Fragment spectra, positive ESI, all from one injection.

{"id": "S1", "energy": 30, "charge_state": "1+", "pepmass": 267.1086, "peaks": [[84.045, 16, "C4H6NO+ (loss of C7H9N3O3)"], [110.071, 74, "C5H8N3+ (loss of C6H7NO4)"], [156.077, 49, "C6H10N3O2+ (loss of C5H5NO2)"], [166.061, 10, "C7H8N3O2+ (loss of C4H7NO2)"], [176.082, 33, "C9H10N3O+ (loss of C2H5NO3)"], [204.077, 9, "C10H10N3O2+ (loss of CH5NO2)"], [221.103, 61, "C10H13N4O2+ (loss of CH2O2)"], [249.097, 100], [267.108, 79, "C11H15N4O4+ (precursor)"]]}
ID: Ion formula C11H15N4O4+; adduct and structure open. Class: Carboxylic acids and derivatives. tR 7.8 min.

{"id": "S2", "energy": 30, "charge_state": "1+", "pepmass": 688.4060, "peaks": [[69.070, 2], [70.065, 20, "C4H8N+"], [72.081, 7, "C4H10N+"], [84.081, 8, "C5H10N+"], [86.097, 63, "C5H12N+"], [104.053, 4, "C4H10NS+"], [128.107, 2], [129.102, 10, "C6H13N2O+"], [130.086, 5, "C6H12NO2+"], [147.113, 10, "C6H15N2O2+"], [169.134, 2], [173.129, 8, "C8H17N2O2+"], [183.113, 17, "C9H15N2O2+"], [187.145, 4, "C9H19N2O2+"], [201.124, 11, "C9H17N2O3+"], [226.155, 7, "C11H20N3O2+"], [229.154, 3, "C11H21N2O3+"], [244.166, 40, "C11H22N3O3+"], [296.197, 16, "C15H26N3O3+"], [314.208, 7], [369.250, 2], [375.207, 7], [445.249, 3, "C20H37N4O5S+"], [488.290, 2], [688.408, 100, "C31H58N7O8S+ (precursor)"]]}
ID: Tentative composition C31H58N7O8S+. tR 7.9 min.
Ranked candidates for C31H57N7O8S [M+H]+: CCC(C)C(NC(=O)C(NC(=O)C(N)C(C)C)C(C)O)C(=O)NC(CCSC)C(=O)N1CCCC1C(=O)NC(CCCCN)C(=O)O: 0.21; other: 0.79

{"id": "S3", "energy": 30, "charge_state": "1+", "pepmass": 218.1135, "peaks": [[83.061, 34, "C4H7N2+ (loss of C4H9NO4)"], [84.045, 46, "C4H6NO+ (loss of C4H10N2O3)"], [90.055, 52, "C3H8NO2+ (loss of C5H8N2O2)"], [101.071, 7, "C4H9N2O+ (loss of C4H7NO3)"], [154.098, 5, "C7H12N3O+ (loss of CH2O2 + H2O)"], [155.082, 17, "C7H11N2O2+ (loss of CH5NO2)"], [183.076, 4, "C8H11N2O3+ (loss of H2O + NH3)"], [200.103, 100, "C8H14N3O3+ (loss of H2O)"], [201.087, 59, "C8H13N2O4+ (loss of NH3)"]]}
ID: Tentatively H-Gln-Ala-OH, CC(NC(=O)C(N)CCC(N)=O)C(=O)O or a related isomer (C8H15N3O4, [M+H]+). Class: Carboxylic acids and derivatives. tR 7.9 min.
Ranked candidates for C8H15N3O4 [M+H]+: H-Gln-Ala-OH, CC(NC(=O)C(N)CCC(N)=O)C(=O)O: 0.53; other: 0.47

{"id": "S4", "energy": 30, "pepmass": 101.0711, "peaks": [[56.050, 31, "C3H6N+ (loss of CH3NO)"], [84.045, 100, "C4H6NO+ (loss of NH3)"]]}
ID: Ion formula C4H9N2O+; adduct and structure open. tR 7.8 min.

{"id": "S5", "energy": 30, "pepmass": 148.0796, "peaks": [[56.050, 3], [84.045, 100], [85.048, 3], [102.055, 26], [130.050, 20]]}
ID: Likely Glutamine, NC(=O)CCC(N)C(=O)O (C5H10N2O3, [M+H]+). Class: Carboxylic acids and derivatives. What was isolated is the M+1 isotope of that ion. The spectrum may be mixed. tR 7.8 min.

{"id": "S6", "energy": 30, "charge_state": "1+", "pepmass": 780.3884, "peaks": [[70.065, 12, "C4H8N+"], [72.081, 20, "C4H10N+"], [74.060, 14, "C3H8NO+"], [98.060, 5, "C5H8NO+"], [110.071, 33, "C5H8N3+"], [126.055, 6, "C6H8NO2+"], [166.061, 5, "C7H8N3O2+"], [207.124, 3], [209.092, 12, "C10H13N2O3+"], [225.098, 11, "C9H13N4O3+"], [227.103, 17, "C10H15N2O4+"], [235.119, 22, "C11H15N4O2+"], [243.109, 19, "C9H15N4O4+"], [253.093, 4], [322.151, 5, "C14H20N5O4+"], [326.170, 4], [332.173, 4], [340.162, 9, "C14H22N5O5+"], [344.181, 6, "C15H26N3O6+"], [437.214, 100], [441.234, 3], [780.389, 43, "C34H54N9O12+ (precursor)"]]}
ID: Tentative composition C34H54N9O12+. tR 7.7 min.
Ranked candidates for C34H53N9O12 [M+H]+: CC(=O)NC(C(=O)NC(C(=O)NC(C(=O)N1CCCC1C(=O)N1CCCC1C(=O)NC(Cc1cnc[nH]1)C(=O)NC(CO)C(=O)O)C(C)C)C(C)O)C(C)O (in silico): 0.16; other: 0.84

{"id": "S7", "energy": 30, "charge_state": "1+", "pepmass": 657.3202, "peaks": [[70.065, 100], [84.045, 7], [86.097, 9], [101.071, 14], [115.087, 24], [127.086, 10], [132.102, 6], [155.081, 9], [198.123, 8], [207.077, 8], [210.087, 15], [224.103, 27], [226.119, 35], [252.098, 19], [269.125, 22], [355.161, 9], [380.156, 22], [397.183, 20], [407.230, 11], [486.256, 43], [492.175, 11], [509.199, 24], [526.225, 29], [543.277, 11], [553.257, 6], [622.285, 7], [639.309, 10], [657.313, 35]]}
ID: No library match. Ranked ion formulas (unconfirmed): C27H45N8O11+ 0.25. Mass differences fit H2O to 639.309. By mass alone: 155.081 C7H11N2O2+, 132.102 C6H14NO2+, 127.086 C6H11N2O+, 115.087 C5H11N2O+, 101.071 C4H9N2O+, 86.097 C5H12N+, 84.045 C4H6NO+, 70.065 C4H8N+. Possible markers: 70.065 (proline immonium). tR 7.8 min.

{"id": "S8", "energy": 30, "charge_state": "1+", "pepmass": 244.1293, "peaks": [[70.065, 100, "C4H8N+ (loss of C6H10N2O4)"], [84.045, 5, "C4H6NO+ (loss of C6H12N2O3)"], [116.071, 6, "C5H10NO2+ (loss of C5H8N2O2)"], [130.050, 17, "C5H8NO3+ (loss of C5H10N2O)"], [147.077, 46, "C5H11N2O3+ (loss of C5H7NO)"], [226.119, 11, "C10H16N3O3+ (loss of H2O)"], [227.103, 20, "C10H15N2O4+ (loss of NH3)"], [244.129, 77, "C10H18N3O4+ (precursor)"]]}
ID: Likely Pro-Gln, NC(=O)CCC(NC(=O)C1CCCN1)C(=O)O or a close isomer (C10H17N3O4, [M+H]+). Class: Carboxylic acids and derivatives. tR 7.9 min.
Ranked candidates for C10H17N3O4 [M+H]+: Pro-Gln, NC(=O)CCC(NC(=O)C1CCCN1)C(=O)O: 0.83; other: 0.17

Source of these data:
MS platform: Thermo Q Exactive HF hybrid Orbitrap
Preparation in this study: Intestinal content lysed in acetonitrile/methanol/ammonium bicarbonate, protein precipitated with methanol, MTBE liquid-liquid extraction, hydrophilic phase analysed by HILIC ( XBridge BEH Amide) on Q Exactive HF, positive mode.
Run type: pooled QC
This injection: chromatography: HILIC; XBridge BEH Amide (100 x 2.1mm,2.5um); material: Feces
Project: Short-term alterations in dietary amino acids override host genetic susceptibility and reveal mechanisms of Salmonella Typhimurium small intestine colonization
